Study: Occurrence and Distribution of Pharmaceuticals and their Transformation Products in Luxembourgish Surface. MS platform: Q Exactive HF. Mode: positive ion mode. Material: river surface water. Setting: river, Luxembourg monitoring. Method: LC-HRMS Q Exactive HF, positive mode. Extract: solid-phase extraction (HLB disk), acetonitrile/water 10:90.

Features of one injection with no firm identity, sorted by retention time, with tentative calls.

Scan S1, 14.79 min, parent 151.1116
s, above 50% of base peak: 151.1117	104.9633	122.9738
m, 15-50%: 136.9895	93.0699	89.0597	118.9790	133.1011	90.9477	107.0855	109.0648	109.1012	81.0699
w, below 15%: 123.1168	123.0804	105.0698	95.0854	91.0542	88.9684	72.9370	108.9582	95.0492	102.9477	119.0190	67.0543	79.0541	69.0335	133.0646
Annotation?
Tentative composition C10H15O+.

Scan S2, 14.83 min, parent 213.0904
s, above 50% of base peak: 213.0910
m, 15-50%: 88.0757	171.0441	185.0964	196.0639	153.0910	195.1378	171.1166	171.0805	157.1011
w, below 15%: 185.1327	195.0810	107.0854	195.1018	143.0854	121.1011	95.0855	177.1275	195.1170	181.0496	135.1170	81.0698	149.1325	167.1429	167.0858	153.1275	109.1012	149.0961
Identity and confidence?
Tentative composition C14H13O2+. The call may need more than this one scan.

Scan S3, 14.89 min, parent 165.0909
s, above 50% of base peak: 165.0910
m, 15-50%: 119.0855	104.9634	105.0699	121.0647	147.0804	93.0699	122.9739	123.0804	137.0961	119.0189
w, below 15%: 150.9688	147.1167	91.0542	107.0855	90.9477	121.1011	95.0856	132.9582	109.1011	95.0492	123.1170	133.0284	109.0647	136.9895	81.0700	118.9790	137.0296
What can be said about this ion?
C10H13O2+; most likely C10H12O2 as [M+H]+. No structure assigned. Estimated probability 0.81.
Peak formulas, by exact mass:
165.0910 C10H13O2+ precursor
147.0804 C10H11O+ (loss of H2O)
137.0961 C9H13O+ (loss of CO)
123.0804 C8H11O+ (loss of C2H2O)
121.1011 C9H13+ (loss of CO2)
121.0647 C8H9O+ (loss of C2H4O)
119.0855 C9H11+ (loss of CH2O2)
109.1011 C8H13+ (loss of C2O2)
109.0647 C7H9O+ (loss of C3H4O)
107.0855 C8H11+ (loss of C2H2O2)
105.0699 C8H9+ (loss of C2H4O2)
95.0856 C7H11+ (loss of C3H2O2)
95.0492 C6H7O+ (loss of C4H6O)
93.0699 C7H9+ (loss of C3H4O2)
91.0542 C7H7+ (loss of C3H6O2)
81.0700 C6H9+ (loss of C4H4O2)

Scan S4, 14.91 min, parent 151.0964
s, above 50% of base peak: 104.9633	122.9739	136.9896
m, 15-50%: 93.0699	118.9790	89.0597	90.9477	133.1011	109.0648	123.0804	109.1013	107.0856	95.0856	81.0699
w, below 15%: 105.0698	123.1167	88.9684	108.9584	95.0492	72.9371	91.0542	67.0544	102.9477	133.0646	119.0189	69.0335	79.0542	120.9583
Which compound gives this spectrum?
C6H15O4+; most likely C6H14O4 as [M+H]+. No structure assigned. Some main peaks are unassigned, so the spectrum may be mixed.

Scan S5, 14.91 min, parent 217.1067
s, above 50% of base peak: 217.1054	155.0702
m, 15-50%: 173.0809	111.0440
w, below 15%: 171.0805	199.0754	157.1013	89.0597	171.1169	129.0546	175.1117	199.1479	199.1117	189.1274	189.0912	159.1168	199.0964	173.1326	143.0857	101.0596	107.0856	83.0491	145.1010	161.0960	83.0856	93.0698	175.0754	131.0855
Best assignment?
Formula candidates: C10H17O5+ (score 0.74, explains 49%). The first would be C10H16O5 as [M+H]+. Assuming C10H17O5+: peaks explained: 199.0964 C10H15O4+, 173.0809 C8H13O4+, 155.0702 C8H11O3+, 129.0546 C6H9O3+, 111.0440 C6H7O2+, 107.0856 C8H11+, 101.0596 C5H9O2+, 93.0698 C7H9+, 89.0597 C4H9O2+, 83.0856 C6H11+, 83.0491 C5H7O+. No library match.

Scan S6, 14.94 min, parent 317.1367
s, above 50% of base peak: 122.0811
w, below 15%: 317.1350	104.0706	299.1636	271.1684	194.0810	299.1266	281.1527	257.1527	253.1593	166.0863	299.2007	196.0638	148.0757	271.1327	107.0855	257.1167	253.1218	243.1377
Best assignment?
Tentative composition C16H22NaO5+. Another ion of the same compound would help confirm this. Some main peaks are unassigned, so the spectrum may be mixed.

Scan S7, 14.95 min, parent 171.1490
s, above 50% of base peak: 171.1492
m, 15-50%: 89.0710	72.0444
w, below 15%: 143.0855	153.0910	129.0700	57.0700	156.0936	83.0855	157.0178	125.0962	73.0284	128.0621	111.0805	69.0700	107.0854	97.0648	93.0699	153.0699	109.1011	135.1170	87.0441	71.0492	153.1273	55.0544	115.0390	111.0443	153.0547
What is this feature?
[M+H]+ of C9H18N2O; a weak lead is 3-Cyclohexyl-1,1-dimethylurea, CN(C)C(=O)NC1CCCCC1 or something close to it. Estimated probability 0.52.
Peak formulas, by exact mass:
171.1492 C9H19N2O+ precursor
125.0962 C8H13O+ (loss of CH6N2)
111.0805 C7H11O+ (loss of C2H8N2)
107.0854 C8H11+ (loss of CH8N2O)
97.0648 C6H9O+ (loss of C3H10N2)
93.0699 C7H9+ (loss of C2H10N2O)
89.0710 C3H9N2O+ (loss of C6H10)
83.0855 C6H11+ (loss of C3H8N2O)
72.0444 C3H6NO+ (loss of C6H13N)
69.0700 C5H9+
57.0700 C4H9+
Possible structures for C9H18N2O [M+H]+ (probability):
32% 3-Cyclohexyl-1,1-dimethylurea, CN(C)C(=O)NC1CCCCC1
68% not listed

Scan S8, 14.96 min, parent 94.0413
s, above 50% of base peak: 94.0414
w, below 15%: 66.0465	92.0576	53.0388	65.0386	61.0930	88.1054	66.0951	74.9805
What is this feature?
Losses from the precursor: CO to 66.0465. Low-mass fragments fit 65.0386 C5H5+, 53.0388 C4H5+. No formula scored well. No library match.

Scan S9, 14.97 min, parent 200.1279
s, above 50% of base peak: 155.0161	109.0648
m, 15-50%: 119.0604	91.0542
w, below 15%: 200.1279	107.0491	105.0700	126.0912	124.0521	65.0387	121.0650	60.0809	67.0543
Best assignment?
Tentative composition C10H18NO3+. Some main peaks are unassigned, so the spectrum may be mixed.

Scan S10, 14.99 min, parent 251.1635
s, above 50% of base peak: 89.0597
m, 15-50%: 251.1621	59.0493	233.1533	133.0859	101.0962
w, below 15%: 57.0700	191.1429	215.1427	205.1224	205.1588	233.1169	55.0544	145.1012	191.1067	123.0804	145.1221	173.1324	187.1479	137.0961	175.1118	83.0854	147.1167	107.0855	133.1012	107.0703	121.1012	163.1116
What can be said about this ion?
Ion formula C15H23O3+; adduct and structure open. This scan alone may not settle the call. Estimated probability 0.92.
Peak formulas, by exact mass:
251.1621 C15H23O3+ precursor
233.1533 C15H21O2+ (loss of H2O)
215.1427 C15H19O+ (loss of 2 H2O)
205.1588 C14H21O+ (loss of CH2O2)
205.1224 C13H17O2+ (loss of C2H6O)
191.1429 C13H19O+ (loss of C2H4O2)
191.1067 C12H15O2+ (loss of C3H8O)
187.1479 C14H19+ (loss of CH2O2 + H2O)
175.1118 C12H15O+ (loss of C3H8O2)
173.1324 C13H17+ (loss of C2H6O3)
163.1116 C11H15O+ (loss of C4H8O2)
147.1167 C11H15+
145.1221 C8H17O2+
145.1012 C11H13+
137.0961 C9H13O+
133.1012 C10H13+
123.0804 C8H11O+
121.1012 C9H13+
107.0855 C8H11+
107.0703 C4H11O3+
101.0962 C6H13O+
83.0854 C6H11+
59.0493 C3H7O+
57.0700 C4H9+
55.0544 C4H7+

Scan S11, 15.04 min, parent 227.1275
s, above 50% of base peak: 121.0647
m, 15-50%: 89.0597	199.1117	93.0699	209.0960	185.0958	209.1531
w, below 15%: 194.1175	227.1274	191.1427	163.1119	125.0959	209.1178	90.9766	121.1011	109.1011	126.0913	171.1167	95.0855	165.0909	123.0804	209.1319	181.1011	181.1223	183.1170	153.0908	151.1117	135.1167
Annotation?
Tentatively 2-[2-(2-phenoxyethoxy)ethoxy]ethanol, OCCOCCOCCOc1ccccc1 (C12H18O4, [M+H]+). Estimated probability 0.55.
Peak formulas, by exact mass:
227.1274 C12H19O4+ precursor
209.1178 C12H17O3+ (loss of H2O)
181.1223 C11H17O2+ (loss of CH2O2)
165.0909 C10H13O2+ (loss of C2H6O2)
163.1119 C11H15O+ (loss of CH2O2 + H2O)
153.0908 C9H13O2+ (loss of C3H6O2)
151.1117 C10H15O+ (loss of C2H4O3)
135.1167 C10H15+ (loss of C2H4O4)
125.0959 C8H13O+
123.0804 C8H11O+
121.1011 C9H13+
121.0647 C8H9O+
109.1011 C8H13+
95.0855 C7H11+
93.0699 C7H9+
89.0597 C4H9O2+
Possible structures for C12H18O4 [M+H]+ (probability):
55% 2-[2-(2-phenoxyethoxy)ethoxy]ethanol, OCCOCCOCCOc1ccccc1
5% 2-[1-(2-phenoxyethoxy)ethoxy]ethanol, CC(OCCO)OCCOc1ccccc1
40% not listed

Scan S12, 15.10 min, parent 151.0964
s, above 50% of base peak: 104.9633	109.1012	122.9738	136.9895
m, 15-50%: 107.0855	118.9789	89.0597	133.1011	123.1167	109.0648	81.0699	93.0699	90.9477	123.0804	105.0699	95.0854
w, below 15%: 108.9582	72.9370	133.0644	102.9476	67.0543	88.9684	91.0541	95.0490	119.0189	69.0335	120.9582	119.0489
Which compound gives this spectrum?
C6H15O4+; most likely C6H14O4 as [M+H]+. No structure assigned. Some main peaks are unassigned, so the spectrum may be mixed.

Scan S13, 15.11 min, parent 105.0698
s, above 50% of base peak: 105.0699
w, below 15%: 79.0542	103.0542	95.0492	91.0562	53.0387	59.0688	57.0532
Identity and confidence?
Ion formula C8H9+; adduct and structure open.

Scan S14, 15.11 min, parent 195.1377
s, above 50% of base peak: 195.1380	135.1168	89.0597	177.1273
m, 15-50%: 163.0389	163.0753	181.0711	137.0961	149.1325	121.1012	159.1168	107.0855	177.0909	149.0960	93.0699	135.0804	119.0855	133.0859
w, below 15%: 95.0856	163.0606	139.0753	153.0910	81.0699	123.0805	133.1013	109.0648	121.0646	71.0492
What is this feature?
C12H19O2+; most likely C12H18O2 as [M+H]+. No structure assigned. Estimated probability 0.89.
Peak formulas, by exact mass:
195.1380 C12H19O2+ precursor
177.1273 C12H17O+ (loss of H2O)
159.1168 C12H15+ (loss of 2 H2O)
153.0910 C9H13O2+ (loss of C3H6)
149.1325 C11H17+ (loss of CH2O2)
149.0960 C10H13O+ (loss of C2H6O)
139.0753 C8H11O2+ (loss of C4H8)
137.0961 C9H13O+ (loss of C3H6O)
135.1168 C10H15+ (loss of C2H4O2)
135.0804 C9H11O+ (loss of C3H8O)
133.1013 C10H13+ (loss of C2H6O2)
123.0805 C8H11O+ (loss of C4H8O)
121.1012 C9H13+ (loss of C3H6O2)
121.0646 C8H9O+ (loss of C4H10O)
119.0855 C9H11+ (loss of C3H8O2)
109.0648 C7H9O+ (loss of C5H10O)
107.0855 C8H11+ (loss of C4H8O2)
95.0856 C7H11+
93.0699 C7H9+
81.0699 C6H9+
71.0492 C4H7O+

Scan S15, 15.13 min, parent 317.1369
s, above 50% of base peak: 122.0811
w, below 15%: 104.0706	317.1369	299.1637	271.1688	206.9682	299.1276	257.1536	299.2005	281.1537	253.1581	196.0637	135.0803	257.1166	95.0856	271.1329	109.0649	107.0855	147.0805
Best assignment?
Tentative composition C16H22NaO5+. Another ion of the same compound would help confirm this. Some main peaks are unassigned, so the spectrum may be mixed.

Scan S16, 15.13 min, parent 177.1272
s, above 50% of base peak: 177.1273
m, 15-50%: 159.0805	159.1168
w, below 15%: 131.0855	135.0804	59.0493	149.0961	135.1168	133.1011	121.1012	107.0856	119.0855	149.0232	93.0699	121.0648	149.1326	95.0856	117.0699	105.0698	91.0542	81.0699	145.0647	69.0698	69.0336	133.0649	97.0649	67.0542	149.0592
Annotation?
Ion formula C12H17O+; adduct and structure open. Estimated probability 1.00.
Peak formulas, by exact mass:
177.1273 C12H17O+ precursor
159.1168 C12H15+ (loss of H2O)
149.1326 C11H17+ (loss of CO)
149.0961 C10H13O+ (loss of C2H4)
135.1168 C10H15+ (loss of C2H2O)
135.0804 C9H11O+ (loss of C3H6)
133.1011 C10H13+ (loss of C2H4O)
133.0649 C9H9O+ (loss of C3H8)
131.0855 C10H11+ (loss of C2H6O)
121.1012 C9H13+ (loss of C3H4O)
121.0648 C8H9O+ (loss of C4H8)
119.0855 C9H11+ (loss of C3H6O)
117.0699 C9H9+ (loss of C3H8O)
107.0856 C8H11+ (loss of C4H6O)
105.0698 C8H9+ (loss of C4H8O)
97.0649 C6H9O+ (loss of C6H8)
95.0856 C7H11+ (loss of C5H6O)
93.0699 C7H9+ (loss of C5H8O)
91.0542 C7H7+ (loss of C5H10O)
81.0699 C6H9+ (loss of C6H8O)
69.0698 C5H9+
69.0336 C4H5O+
67.0542 C5H7+
59.0493 C3H7O+

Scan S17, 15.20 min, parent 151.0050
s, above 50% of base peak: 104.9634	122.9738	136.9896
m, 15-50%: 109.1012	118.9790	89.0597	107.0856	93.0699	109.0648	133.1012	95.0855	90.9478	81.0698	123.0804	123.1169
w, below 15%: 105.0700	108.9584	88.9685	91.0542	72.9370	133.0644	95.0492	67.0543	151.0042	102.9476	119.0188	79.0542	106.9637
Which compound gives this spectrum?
Likely inorganic or metal-containing ion. Estimated probability 0.80.

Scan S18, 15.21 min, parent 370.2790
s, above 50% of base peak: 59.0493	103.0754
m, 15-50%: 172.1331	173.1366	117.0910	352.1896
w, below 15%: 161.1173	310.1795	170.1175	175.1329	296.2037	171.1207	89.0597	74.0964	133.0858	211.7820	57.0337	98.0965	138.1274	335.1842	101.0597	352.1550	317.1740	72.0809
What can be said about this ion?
Ion formula C17H40NO7+; adduct and structure open. Class: Organooxygen compounds. This scan alone may not settle the call. Estimated probability 0.92.
Peak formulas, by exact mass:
175.1329 C9H19O3+
172.1331 C9H18NO2+
170.1175 C9H16NO2+
161.1173 C8H17O3+
117.0910 C6H13O2+
103.0754 C5H11O2+
59.0493 C3H7O+

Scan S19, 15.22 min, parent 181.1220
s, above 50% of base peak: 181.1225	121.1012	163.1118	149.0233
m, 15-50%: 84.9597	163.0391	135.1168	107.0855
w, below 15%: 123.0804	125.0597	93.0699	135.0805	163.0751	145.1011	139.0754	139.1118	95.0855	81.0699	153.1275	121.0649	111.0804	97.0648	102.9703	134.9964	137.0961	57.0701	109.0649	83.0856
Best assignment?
C11H17O2+; most likely C11H16O2 as [M+H]+. No structure assigned. Estimated probability 0.75.
Peak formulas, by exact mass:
181.1225 C11H17O2+ precursor
163.1118 C11H15O+ (loss of H2O)
153.1275 C10H17O+ (loss of CO)
145.1011 C11H13+ (loss of 2 H2O)
139.1118 C9H15O+ (loss of C2H2O)
139.0754 C8H11O2+ (loss of C3H6)
137.0961 C9H13O+ (loss of C2H4O)
135.1168 C10H15+ (loss of CH2O2)
135.0805 C9H11O+ (loss of C2H6O)
125.0597 C7H9O2+ (loss of C4H8)
123.0804 C8H11O+ (loss of C3H6O)
121.1012 C9H13+ (loss of C2H4O2)
121.0649 C8H9O+ (loss of C3H8O)
111.0804 C7H11O+ (loss of C4H6O)
109.0649 C7H9O+ (loss of C4H8O)
107.0855 C8H11+ (loss of C3H6O2)
97.0648 C6H9O+ (loss of C5H8O)
95.0855 C7H11+ (loss of C4H6O2)
93.0699 C7H9+ (loss of C4H8O2)
83.0856 C6H11+ (loss of C5H6O2)
81.0699 C6H9+
57.0701 C4H9+
Possible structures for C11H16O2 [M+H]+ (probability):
23% Dihydroactinidiolide, CC1(C)CCCC2(C)OC(=O)C=C12
77% not listed
